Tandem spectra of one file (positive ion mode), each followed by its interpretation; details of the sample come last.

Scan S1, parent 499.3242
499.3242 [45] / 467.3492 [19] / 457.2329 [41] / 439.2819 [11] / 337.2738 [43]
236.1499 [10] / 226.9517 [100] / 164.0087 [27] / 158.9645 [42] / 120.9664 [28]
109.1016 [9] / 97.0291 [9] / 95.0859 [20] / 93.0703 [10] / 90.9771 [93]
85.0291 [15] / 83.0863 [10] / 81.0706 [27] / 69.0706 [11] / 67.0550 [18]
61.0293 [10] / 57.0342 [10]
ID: Low-mass fragments fit 109.1016 C8H13+, 97.0291 C5H5O2+, 95.0859 C7H11+, 93.0703 C7H9+, 85.0291 C4H5O2+, 83.0863 C6H11+, 81.0706 C6H9+, 69.0706 C5H9+, 67.0550 C5H7+, 57.0342 C3H5O+. No formula scored well. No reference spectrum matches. The spectrum may be mixed. Eluted at 8.9 min. CE 40.

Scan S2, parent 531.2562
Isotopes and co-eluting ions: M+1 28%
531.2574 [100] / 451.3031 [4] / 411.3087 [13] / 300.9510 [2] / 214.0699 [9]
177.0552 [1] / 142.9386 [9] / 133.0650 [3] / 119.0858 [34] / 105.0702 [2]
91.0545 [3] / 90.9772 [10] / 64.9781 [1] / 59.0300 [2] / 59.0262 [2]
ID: Low-mass fragments fit 119.0858 C9H11+, 91.0545 C7H7+. No formula scored well. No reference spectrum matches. Eluted at 8.9 min. CE 40.

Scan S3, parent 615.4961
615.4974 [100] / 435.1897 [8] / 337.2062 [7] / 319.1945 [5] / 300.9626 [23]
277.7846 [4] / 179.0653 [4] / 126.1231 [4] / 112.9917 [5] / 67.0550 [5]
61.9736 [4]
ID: Tentative composition C39H67O5+. A better scan would help confirm this. The spectrum may be mixed. Eluted at 8.9 min. CE 40.

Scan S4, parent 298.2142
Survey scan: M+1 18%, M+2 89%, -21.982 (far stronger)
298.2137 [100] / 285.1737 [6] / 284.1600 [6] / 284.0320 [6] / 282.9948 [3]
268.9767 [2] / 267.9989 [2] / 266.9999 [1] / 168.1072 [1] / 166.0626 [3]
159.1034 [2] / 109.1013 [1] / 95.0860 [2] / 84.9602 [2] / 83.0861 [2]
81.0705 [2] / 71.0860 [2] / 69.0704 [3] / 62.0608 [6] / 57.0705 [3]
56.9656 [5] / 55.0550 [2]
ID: The ion is C18H29NNaO+. This ion alone may not settle the call. Eluted at 8.9 min. CE 40.

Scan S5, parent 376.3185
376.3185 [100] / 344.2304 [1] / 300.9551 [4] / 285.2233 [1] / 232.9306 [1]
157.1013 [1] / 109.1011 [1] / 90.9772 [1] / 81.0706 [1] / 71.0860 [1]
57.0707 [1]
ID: Low-mass fragments fit 157.1013 C12H13+, 109.1011 C8H13+, 81.0706 C6H9+, 71.0860 C5H11+. No formula scored well. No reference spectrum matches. The spectrum may be mixed. Eluted at 8.9 min. CE 40.

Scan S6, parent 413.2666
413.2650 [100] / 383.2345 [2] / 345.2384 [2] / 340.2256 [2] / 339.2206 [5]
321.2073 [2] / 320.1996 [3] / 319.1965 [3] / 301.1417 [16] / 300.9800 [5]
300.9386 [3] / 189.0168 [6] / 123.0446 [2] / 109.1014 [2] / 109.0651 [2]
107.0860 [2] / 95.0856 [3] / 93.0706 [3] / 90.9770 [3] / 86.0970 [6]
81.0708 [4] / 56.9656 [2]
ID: Low-mass fragments fit 123.0446 C7H7O2+, 109.1014 C8H13+, 109.0651 C7H9O+, 107.0860 C8H11+, 95.0856 C7H11+, 93.0706 C7H9+, 86.0970 C5H12N+. Often a marker: 86.0970 (leucine or isoleucine immonium); isomers are possible. No formula scored well. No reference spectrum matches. The spectrum may be mixed. Eluted at 8.9 min. CE 40.

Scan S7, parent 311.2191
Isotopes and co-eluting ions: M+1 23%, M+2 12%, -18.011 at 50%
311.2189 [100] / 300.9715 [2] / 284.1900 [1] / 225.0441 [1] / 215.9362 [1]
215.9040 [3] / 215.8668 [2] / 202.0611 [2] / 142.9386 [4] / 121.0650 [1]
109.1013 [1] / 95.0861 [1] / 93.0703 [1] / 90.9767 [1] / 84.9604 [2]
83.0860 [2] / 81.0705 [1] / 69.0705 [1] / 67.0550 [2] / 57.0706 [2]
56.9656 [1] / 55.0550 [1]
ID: Low-mass fragments fit 109.1013 C8H13+, 95.0861 C7H11+, 93.0703 C7H9+, 83.0860 C6H11+, 81.0705 C6H9+, 69.0705 C5H9+, 57.0706 C4H9+. No formula scored well. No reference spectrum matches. Eluted at 8.9 min. CE 40.

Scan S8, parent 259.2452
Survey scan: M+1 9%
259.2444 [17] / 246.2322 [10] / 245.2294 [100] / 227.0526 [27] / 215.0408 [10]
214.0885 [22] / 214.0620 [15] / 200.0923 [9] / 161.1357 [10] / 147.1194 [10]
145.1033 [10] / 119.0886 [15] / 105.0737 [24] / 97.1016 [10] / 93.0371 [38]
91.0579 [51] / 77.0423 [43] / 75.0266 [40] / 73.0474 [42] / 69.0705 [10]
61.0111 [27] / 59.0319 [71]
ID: No formula scored well. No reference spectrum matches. Eluted at 8.9 min. CE 40.

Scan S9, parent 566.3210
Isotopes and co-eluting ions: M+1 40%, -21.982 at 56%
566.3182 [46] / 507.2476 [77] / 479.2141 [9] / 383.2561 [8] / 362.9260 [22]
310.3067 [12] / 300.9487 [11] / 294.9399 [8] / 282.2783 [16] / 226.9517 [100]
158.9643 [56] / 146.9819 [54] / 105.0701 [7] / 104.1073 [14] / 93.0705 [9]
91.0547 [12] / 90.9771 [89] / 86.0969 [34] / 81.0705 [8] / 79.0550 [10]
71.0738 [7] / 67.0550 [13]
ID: Losses from the precursor: C3H9N to 507.2476. Low-mass fragments fit 105.0701 C8H9+, 104.1073 C5H14NO+, 93.0705 C7H9+, 91.0547 C7H7+, 86.0969 C5H12N+, 81.0705 C6H9+, 79.0550 C6H7+. No formula scored well. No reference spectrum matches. Eluted at 8.9 min. CE 40.

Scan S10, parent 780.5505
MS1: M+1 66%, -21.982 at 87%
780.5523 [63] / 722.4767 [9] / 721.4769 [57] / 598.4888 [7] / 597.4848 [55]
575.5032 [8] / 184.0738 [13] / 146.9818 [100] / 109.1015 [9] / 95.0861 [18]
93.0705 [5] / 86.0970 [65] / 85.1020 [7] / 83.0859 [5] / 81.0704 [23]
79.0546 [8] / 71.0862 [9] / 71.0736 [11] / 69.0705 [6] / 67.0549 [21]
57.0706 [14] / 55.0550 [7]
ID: C42H80NNaO8P+; most likely C42H80NO8P as [M+Na]+. No structure assigned. Eluted at 8.9 min. CE 40.
Fragment ions: 55.0550: C4H7+; 57.0706: C4H9+; 67.0549: C5H7+; 69.0705: C5H9+; 71.0862: C5H11+; 79.0546: C6H7+; 81.0704: C6H9+; 83.0859: C6H11+; 85.1020: C6H13+; 86.0970: C5H12N+; 93.0705: C7H9+; 95.0861: C7H11+; 109.1015: C8H13+; 146.9818: C2H5NaO4P+; 722.4767: C38H70NNaO8P+ loss of C4H10; 780.5523: C42H80NNaO8P+ precursor

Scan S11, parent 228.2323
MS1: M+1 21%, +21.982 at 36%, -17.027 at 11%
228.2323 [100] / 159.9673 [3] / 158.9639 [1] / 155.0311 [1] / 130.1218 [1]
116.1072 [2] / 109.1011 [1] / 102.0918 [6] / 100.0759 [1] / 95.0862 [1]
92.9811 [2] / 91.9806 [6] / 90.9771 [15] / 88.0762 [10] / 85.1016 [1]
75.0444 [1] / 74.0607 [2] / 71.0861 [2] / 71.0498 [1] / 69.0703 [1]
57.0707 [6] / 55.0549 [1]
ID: The ion is C14H30NO+. Eluted at 8.9 min. CE 40.
Fragment ions: 55.0549: C4H7+; 57.0707: C4H9+; 69.0703: C5H9+; 71.0498: C4H7O+; 71.0861: C5H11+; 74.0607: C3H8NO+; 85.1016: C6H13+; 88.0762: C4H10NO+; 95.0862: C7H11+; 100.0759: C5H10NO+; 102.0918: C5H12NO+; 109.1011: C8H13+; 116.1072: C6H14NO+; 228.2323: C14H30NO+ precursor

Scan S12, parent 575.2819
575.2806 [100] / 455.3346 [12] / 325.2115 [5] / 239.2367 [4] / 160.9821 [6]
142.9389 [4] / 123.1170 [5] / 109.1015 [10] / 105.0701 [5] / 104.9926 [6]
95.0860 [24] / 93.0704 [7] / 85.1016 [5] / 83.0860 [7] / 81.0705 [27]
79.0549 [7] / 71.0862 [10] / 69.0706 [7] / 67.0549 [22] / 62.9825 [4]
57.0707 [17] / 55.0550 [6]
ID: Low-mass fragments fit 123.1170 C9H15+, 109.1015 C8H13+, 105.0701 C8H9+, 95.0860 C7H11+, 93.0704 C7H9+, 85.1016 C6H13+, 83.0860 C6H11+, 81.0705 C6H9+, 79.0549 C6H7+, 71.0862 C5H11+, 69.0706 C5H9+, 67.0549 C5H7+. No formula scored well. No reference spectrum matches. The spectrum may be mixed. Eluted at 8.9 min. CE 40.

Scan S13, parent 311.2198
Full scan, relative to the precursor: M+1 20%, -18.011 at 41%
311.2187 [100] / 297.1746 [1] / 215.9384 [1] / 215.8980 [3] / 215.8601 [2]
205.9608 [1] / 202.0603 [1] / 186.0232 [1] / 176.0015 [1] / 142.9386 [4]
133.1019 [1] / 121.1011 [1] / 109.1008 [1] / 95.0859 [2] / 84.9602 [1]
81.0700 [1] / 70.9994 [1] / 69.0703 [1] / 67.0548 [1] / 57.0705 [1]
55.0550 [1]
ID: Low-mass fragments fit 121.1011 C9H13+, 95.0859 C7H11+, 81.0700 C6H9+, 69.0703 C5H9+, 67.0548 C5H7+, 57.0705 C4H9+. No formula scored well. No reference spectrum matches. Eluted at 8.9 min. CE 40.

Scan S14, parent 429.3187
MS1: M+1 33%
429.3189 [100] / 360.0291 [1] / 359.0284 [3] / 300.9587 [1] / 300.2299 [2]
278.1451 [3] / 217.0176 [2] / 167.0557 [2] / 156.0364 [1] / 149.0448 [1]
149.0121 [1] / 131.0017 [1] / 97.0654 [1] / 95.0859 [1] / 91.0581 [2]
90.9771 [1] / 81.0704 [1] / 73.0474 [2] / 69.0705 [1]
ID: Likely siloxane background ion. Eluted at 8.9 min. CE 40.

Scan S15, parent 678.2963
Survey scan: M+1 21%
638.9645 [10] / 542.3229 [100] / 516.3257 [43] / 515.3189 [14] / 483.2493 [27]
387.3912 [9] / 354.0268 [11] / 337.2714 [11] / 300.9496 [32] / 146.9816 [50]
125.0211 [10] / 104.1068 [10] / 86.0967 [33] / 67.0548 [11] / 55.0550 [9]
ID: Low-mass fragments fit 104.1068 C5H14NO+, 86.0967 C5H12N+, 67.0548 C5H7+. Often a marker: 86.0967 (leucine or isoleucine immonium); isomers are possible. No formula scored well. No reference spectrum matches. Eluted at 8.9 min. CE 40.

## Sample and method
Organism or sample type: Triticum aestivum
Acquired on: Thermo Q Exactive HF-X Orbitrap
Sample: material: grain; method: positive polarity, C18; extract: 80% methanol; strain: Zhoumai 22; sample source: wheat grains; cultivar: ZM22
Project: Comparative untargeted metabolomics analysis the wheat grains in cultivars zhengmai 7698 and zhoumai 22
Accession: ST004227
